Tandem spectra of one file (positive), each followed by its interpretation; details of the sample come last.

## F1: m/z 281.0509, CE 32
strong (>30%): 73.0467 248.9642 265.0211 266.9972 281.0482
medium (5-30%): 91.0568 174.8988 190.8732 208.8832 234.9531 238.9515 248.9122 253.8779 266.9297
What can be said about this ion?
Reads as inorganic or metal-containing ion. Estimated probability 0.80. The spectrum may be mixed. tR 5.8 min.

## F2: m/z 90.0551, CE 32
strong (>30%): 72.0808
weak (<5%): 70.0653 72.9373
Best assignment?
Tentative composition C3H8NO2+. Some main peaks are unassigned, so the spectrum may be mixed. The spectrum may be mixed. tR 5.8 min.

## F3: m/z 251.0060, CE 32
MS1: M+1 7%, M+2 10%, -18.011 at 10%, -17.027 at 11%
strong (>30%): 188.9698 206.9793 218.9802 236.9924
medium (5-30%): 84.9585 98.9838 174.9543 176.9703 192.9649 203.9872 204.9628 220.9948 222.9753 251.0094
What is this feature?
Reads as inorganic or metal-containing ion. Estimated probability 0.80. tR 5.8 min.

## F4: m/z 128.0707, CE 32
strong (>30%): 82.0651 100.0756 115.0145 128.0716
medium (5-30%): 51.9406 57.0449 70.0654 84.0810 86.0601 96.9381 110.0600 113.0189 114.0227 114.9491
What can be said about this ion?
Ion formula C6H10NO2+; adduct and structure open. The spectrum may be mixed. tR 5.8 min.

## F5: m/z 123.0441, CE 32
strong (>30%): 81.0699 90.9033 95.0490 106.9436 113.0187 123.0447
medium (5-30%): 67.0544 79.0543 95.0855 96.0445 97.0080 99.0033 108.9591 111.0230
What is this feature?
Ion formula C7H7O2+; adduct and structure open. A better scan would help confirm this. The spectrum may be mixed. tR 5.8 min.

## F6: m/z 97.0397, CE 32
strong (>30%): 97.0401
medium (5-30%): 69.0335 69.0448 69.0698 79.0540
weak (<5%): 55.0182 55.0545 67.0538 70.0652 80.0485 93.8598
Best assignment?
C4H5N2O+; most likely C4H4N2O as [M+H]+. No structure assigned. The spectrum may be mixed. tR 5.8 min.

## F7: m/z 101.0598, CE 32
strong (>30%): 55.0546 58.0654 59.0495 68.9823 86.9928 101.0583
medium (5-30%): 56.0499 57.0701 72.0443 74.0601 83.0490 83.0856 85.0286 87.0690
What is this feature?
[M+H]+ of C5H8O2; best candidate, uncertain: Acetylacetone, CC(=O)CC(C)=O. The spectrum may be mixed. tR 5.8 min.

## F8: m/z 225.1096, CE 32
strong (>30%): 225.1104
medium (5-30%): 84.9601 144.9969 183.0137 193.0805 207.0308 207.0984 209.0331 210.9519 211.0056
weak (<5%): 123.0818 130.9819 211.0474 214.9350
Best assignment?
Tentative composition C10H18NaO4+. This spectrum alone may not be enough to confirm it. The spectrum may be mixed. tR 5.8 min.

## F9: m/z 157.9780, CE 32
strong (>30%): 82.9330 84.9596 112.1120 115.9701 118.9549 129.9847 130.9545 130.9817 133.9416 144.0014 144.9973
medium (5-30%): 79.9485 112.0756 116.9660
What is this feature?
Reads as inorganic or metal-containing ion. Estimated probability 0.80. The spectrum may be mixed. tR 5.8 min.

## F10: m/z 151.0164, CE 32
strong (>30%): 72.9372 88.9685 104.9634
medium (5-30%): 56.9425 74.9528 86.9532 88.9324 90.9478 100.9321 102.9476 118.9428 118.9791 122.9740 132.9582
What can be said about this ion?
Reads as inorganic or metal-containing ion. Estimated probability 0.80. The spectrum may be mixed. tR 5.8 min.

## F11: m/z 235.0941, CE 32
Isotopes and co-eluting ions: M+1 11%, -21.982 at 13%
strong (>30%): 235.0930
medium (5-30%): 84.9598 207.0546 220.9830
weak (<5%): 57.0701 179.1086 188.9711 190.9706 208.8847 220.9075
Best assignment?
Tentative composition C11H16NaO4+. This spectrum alone may not be enough to confirm it. tR 5.8 min.

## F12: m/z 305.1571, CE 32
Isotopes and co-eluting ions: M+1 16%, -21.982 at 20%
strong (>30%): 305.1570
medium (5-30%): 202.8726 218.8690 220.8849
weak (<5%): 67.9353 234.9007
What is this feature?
Ion formula C12H26NaO7+; adduct and structure open. Another ion of the same compound would help confirm this. tR 5.8 min.

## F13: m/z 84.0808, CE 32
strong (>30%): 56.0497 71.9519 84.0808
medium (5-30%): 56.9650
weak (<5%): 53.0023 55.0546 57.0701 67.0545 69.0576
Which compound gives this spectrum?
Ion formula C5H10N+; adduct and structure open. The spectrum may be mixed. tR 5.8 min.

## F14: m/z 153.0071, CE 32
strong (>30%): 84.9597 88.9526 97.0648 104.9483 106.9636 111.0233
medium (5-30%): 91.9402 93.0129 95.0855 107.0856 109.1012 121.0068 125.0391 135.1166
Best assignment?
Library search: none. No formula scored well. The spectrum may be mixed. tR 5.9 min.

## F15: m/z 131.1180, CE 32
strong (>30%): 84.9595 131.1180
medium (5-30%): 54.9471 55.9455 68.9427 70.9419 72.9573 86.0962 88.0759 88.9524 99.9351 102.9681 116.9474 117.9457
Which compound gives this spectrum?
Reads as inorganic or metal-containing ion. Estimated probability 0.80. The spectrum may be mixed. tR 5.9 min.

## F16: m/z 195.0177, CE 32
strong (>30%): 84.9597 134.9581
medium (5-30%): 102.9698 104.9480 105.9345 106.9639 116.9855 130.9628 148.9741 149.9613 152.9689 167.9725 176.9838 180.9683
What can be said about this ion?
Reads as inorganic or metal-containing ion. Estimated probability 0.80. The spectrum may be mixed. tR 5.9 min.

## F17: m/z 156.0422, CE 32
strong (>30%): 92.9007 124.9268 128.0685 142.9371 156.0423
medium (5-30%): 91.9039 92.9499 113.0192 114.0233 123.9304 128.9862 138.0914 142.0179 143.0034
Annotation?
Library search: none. No formula scored well. The spectrum may be mixed. tR 5.9 min.

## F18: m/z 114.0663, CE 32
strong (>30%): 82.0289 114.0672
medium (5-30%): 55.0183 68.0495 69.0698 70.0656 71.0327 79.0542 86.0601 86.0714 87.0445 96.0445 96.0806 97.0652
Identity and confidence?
Tentative composition C4H8N3O+. The spectrum may be mixed. tR 5.9 min.

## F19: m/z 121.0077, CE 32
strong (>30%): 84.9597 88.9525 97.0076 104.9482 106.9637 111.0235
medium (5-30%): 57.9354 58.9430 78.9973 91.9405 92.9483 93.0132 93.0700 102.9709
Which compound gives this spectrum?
Reads as inorganic or metal-containing ion. Estimated probability 0.80. The spectrum may be mixed. tR 5.9 min.

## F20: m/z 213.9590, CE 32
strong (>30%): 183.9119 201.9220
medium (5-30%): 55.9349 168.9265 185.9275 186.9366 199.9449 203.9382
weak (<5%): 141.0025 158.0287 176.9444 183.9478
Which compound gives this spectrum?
Reads as inorganic or metal-containing ion. Estimated probability 0.80. tR 5.9 min.

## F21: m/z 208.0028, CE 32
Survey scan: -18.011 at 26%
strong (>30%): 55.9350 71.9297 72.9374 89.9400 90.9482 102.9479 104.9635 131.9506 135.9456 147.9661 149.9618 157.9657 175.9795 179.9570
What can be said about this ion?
Reads as inorganic or metal-containing ion. Estimated probability 0.80. tR 5.9 min.

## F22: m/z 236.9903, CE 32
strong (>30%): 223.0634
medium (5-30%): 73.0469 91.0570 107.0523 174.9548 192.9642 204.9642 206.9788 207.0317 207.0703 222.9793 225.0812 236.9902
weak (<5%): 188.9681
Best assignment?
Reads as siloxane background ion. Estimated probability 0.95. The spectrum may be mixed. tR 5.9 min.

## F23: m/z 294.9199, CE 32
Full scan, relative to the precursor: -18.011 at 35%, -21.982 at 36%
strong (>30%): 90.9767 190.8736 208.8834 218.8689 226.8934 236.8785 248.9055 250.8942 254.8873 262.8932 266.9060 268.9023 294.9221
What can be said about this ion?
Reads as inorganic or metal-containing ion. Estimated probability 0.80. tR 5.9 min.

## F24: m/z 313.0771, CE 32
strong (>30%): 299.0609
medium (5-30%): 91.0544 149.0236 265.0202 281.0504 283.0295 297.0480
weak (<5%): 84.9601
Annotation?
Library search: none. No formula scored well. Mass differences fit CH4O to 281.0504. Fragments with one fitting formula: 91.0544 C7H7+. tR 5.9 min.

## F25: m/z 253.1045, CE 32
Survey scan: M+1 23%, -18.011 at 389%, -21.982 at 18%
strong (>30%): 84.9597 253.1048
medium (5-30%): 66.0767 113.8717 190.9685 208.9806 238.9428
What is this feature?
Reads as inorganic or metal-containing ion. Estimated probability 0.80. tR 5.9 min.

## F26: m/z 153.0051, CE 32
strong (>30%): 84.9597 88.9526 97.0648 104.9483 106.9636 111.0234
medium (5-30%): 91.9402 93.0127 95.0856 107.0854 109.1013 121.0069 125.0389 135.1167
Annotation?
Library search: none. No formula scored well. Mass differences fit C2H6O to 106.9636. The spectrum may be mixed. tR 5.9 min.

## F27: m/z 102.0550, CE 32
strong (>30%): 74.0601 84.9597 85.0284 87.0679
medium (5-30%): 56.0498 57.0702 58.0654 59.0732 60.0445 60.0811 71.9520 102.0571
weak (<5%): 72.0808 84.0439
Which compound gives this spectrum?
C4H8NO2+; most likely C4H7NO2 as [M+H]+. No structure assigned. The spectrum may be mixed. tR 5.9 min.

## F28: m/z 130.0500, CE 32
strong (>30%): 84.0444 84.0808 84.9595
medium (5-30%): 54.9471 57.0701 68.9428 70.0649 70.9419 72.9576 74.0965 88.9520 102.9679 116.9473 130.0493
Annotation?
Likely glutamic acid, NC(CCC(=O)O)C(=O)O (C5H9NO4, [M+H-H2O]+). The spectrum may be mixed. tR 5.9 min.

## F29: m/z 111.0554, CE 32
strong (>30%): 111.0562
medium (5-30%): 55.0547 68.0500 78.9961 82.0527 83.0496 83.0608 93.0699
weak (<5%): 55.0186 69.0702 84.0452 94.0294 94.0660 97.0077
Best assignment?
C5H7N2O+; most likely C5H6N2O as [M+H]+. No structure assigned. Estimated probability 0.84. The spectrum may be mixed. tR 5.9 min.
Assigned peaks: 111.0562: precursor; 94.0294: C5H4NO+ (loss of NH3); 84.0452: C4H6NO+ (loss of HCN); 83.0608: C4H7N2+ (loss of CO); 68.0500: C4H6N+ (loss of HNCO); 55.0547: C4H7+ (loss of CN2O); 55.0186: C3H3O+ (loss of C2H4N2)
Structure candidates for C5H6N2O [M+H]+, most likely first: Imidazole-4-acetaldehyde, O=CCc1c[nH]cn1 44%; something else 56%

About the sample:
Species: Homo sapiens
Acquired on: Thermo Q Exactive HF-X Orbitrap
Preparation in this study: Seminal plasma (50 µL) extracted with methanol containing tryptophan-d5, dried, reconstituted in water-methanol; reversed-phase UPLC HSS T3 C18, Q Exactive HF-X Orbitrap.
Sample: material: NIST SRM 1950 blood plasma; run type: standard; chromatography: Reversed phase; Acquity UPLC HSS T3 C18 (100 x 2.1mm, 1.8um)
Title: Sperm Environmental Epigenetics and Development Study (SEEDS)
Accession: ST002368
